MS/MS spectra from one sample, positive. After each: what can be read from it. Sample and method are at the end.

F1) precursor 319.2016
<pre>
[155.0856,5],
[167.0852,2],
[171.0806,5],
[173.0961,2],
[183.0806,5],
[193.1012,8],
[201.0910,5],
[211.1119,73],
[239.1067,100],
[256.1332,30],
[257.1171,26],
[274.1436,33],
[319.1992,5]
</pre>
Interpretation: Tentative composition C18H27N2O3+. (p = 0.81). Observed at 178 s.
Peaks: 319.1992 C18H27N2O3+ (precursor); 274.1436 C16H20NO3+ loss of C2H7N; 256.1332 C16H18NO2+ loss of C2H9NO; 211.1119 C15H15O+; 201.0910 C13H13O2+; 193.1012 C15H13+; 171.0806 C12H11O+; 155.0856 C12H11+

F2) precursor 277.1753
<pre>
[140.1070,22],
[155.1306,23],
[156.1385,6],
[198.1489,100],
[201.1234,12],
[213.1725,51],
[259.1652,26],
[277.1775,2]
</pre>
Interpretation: Tentative composition C15H26NaO3+. Another ion of the same compound would help confirm this. Much of the strong signal is not assigned to this ion. Observed at 179 s.

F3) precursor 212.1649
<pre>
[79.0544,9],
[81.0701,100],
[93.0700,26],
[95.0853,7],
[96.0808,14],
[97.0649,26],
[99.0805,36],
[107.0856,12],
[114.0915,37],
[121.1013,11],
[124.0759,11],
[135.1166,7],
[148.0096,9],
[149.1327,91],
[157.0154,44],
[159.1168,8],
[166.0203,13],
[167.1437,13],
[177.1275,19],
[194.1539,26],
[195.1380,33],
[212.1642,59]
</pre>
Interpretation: Likely formula C12H21NO2 ([M+H]+, ion C12H22NO2+). (p = 0.88). Observed at 182 s.
Peaks: 212.1642 C12H22NO2+ (precursor); 195.1380 C12H19O2+ loss of NH3; 194.1539 C12H20NO+ loss of H2O; 177.1275 C12H17O+ loss of H2O + NH3; 167.1437 C11H19O+ loss of CH3NO; 159.1168 C12H15+ loss of 2 H2O + NH3; 149.1327 C11H17+ loss of CH5NO2; 135.1166 C10H15+ loss of C2H7NO2; 124.0759 C7H10NO+ loss of C5H12O; 121.1013 C9H13+ loss of C3H9NO2; 114.0915 C6H12NO+ loss of C6H10O; 107.0856 C8H11+; 99.0805 C6H11O+; 97.0649 C6H9O+; 96.0808 C6H10N+; 95.0853 C7H11+; 93.0700 C7H9+; 81.0701 C6H9+; 79.0544 C6H7+

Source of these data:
Species: Amycolatopsis
Mass spectrometer: Q-Exactive
Study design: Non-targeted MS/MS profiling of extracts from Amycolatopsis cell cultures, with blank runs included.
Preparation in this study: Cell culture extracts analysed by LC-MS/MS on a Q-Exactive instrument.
Material: cell culture extract
Method: Q-Exactive LC-MS/MS
Title: Amycolatopsis Extracts
Tags: Amycolatopsis, LC-MS/MS, extracts
